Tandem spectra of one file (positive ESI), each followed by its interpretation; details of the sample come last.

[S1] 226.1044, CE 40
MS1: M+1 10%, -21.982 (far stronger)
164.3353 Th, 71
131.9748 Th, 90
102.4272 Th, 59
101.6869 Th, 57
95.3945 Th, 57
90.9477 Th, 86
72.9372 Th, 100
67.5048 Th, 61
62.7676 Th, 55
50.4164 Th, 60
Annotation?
Ion formula probably C9H17NNaO4+. A better scan would help confirm this. Some main peaks are unassigned, so the spectrum may be mixed. RT = 4.8 min

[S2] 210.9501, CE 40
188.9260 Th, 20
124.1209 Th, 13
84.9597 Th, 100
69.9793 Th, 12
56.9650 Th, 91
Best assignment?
Reads as inorganic or metal-containing ion. (p = 0.80) The spectrum may be mixed. RT = 4.8 min

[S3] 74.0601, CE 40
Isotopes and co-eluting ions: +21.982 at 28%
74.0600 Th, 100 precursor
58.0290 Th, 4 C2H4NO+ (CH4 lost)
58.0048 Th, 2
57.0338 Th, 24 C3H5O+ (NH3 lost)
56.9651 Th, 23
56.2586 Th, 2
56.0497 Th, 22 C3H6N+ (H2O lost)
55.0546 Th, 4
52.7305 Th, 2
50.3797 Th, 2
Annotation?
C3H8NO+; most likely C3H7NO as [M+H]+. No structure assigned. (p = 0.97). RT = 4.8 min.
Structure candidates for C3H7NO [M+H]+, most likely first: Aminoacetone, CC(=O)CN, p=0.43; Propanamide, CCC(N)=O, p=0.04; 3-Aminopropanal, NCCC=O, p=0.03; none of these, p=0.50

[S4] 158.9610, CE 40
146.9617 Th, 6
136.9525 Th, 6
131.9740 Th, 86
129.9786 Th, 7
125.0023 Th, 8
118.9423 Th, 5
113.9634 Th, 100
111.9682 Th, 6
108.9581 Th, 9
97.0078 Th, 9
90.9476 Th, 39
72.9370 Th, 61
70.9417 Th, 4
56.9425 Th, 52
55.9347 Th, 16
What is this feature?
Reads as inorganic or metal-containing ion. (p = 0.80). RT = 4.8 min

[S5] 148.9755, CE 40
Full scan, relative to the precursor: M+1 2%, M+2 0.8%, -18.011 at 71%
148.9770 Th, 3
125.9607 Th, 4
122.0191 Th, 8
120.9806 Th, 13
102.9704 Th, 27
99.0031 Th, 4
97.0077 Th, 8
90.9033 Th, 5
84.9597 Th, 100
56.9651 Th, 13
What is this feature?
Reads as inorganic or metal-containing ion. (p = 0.80). RT = 4.7 min

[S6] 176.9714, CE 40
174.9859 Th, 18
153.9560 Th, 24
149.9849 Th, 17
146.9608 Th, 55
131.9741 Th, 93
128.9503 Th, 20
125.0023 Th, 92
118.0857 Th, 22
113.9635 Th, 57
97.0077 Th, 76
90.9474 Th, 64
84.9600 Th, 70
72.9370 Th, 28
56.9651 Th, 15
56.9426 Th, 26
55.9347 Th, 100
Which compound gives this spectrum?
Reads as inorganic or metal-containing ion. (p = 0.80) The spectrum may be mixed. RT = 4.8 min

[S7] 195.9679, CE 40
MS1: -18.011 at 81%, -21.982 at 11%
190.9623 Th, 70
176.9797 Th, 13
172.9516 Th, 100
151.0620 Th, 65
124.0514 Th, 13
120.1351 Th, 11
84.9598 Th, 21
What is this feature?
Reads as inorganic or metal-containing ion. (p = 0.80). RT = 4.8 min

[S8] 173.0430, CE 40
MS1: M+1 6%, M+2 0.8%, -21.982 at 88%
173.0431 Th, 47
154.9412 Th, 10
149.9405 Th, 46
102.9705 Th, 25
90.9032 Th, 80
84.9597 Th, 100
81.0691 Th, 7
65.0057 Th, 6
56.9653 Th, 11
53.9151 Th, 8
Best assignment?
The ion is C6H6N4NaO+. Another ion of the same compound would help confirm this. Some main peaks are unassigned, so the spectrum may be mixed. RT = 4.7 min

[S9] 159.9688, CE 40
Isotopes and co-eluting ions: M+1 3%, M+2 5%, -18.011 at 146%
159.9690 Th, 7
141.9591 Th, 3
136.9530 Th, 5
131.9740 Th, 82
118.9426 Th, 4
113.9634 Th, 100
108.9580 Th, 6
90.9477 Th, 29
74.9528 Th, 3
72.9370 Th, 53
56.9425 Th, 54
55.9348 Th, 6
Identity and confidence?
Reads as inorganic or metal-containing ion. (p = 0.80). RT = 4.7 min

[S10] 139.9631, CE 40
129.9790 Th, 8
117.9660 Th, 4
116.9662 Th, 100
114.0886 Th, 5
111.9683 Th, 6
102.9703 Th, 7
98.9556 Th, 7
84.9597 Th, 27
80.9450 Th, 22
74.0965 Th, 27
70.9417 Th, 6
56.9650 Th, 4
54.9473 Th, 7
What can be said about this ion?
Reads as inorganic or metal-containing ion. (p = 0.80) The spectrum may be mixed. RT = 4.8 min

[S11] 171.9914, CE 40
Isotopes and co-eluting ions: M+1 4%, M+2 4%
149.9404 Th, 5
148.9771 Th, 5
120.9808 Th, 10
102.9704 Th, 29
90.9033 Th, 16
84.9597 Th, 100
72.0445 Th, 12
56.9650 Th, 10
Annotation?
Reads as inorganic or metal-containing ion. (p = 0.80). RT = 4.9 min

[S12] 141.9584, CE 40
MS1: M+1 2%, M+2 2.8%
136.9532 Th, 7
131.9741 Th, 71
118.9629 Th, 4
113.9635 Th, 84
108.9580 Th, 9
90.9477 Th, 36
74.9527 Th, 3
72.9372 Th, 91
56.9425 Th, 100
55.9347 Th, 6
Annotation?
Reads as inorganic or metal-containing ion. (p = 0.80). RT = 4.7 min

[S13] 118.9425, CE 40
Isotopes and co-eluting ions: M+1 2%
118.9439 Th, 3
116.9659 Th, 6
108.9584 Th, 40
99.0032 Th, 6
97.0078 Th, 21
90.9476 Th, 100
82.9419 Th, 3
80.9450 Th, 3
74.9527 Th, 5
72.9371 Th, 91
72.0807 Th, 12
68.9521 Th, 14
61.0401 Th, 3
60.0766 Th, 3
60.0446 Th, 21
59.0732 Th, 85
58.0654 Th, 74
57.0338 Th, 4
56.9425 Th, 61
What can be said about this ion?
Likely iron adduct ion: FeCH3O3+. (p = 0.97). RT = 4.8 min

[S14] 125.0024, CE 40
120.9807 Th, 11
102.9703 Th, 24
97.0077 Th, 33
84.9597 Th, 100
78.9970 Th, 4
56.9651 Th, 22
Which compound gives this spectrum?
Reads as inorganic or metal-containing ion. (p = 0.80) The spectrum may be mixed. RT = 4.7 min

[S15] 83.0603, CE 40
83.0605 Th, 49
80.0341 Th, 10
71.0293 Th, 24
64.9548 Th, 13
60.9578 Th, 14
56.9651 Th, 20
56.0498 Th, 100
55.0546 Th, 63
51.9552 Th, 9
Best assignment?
The ion is C4H7N2+. A better scan would help confirm this. The spectrum may be mixed. RT = 4.8 min

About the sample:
Species: Canis lupus familiaris
MS platform: Thermo Q Exactive Orbitrap
Sample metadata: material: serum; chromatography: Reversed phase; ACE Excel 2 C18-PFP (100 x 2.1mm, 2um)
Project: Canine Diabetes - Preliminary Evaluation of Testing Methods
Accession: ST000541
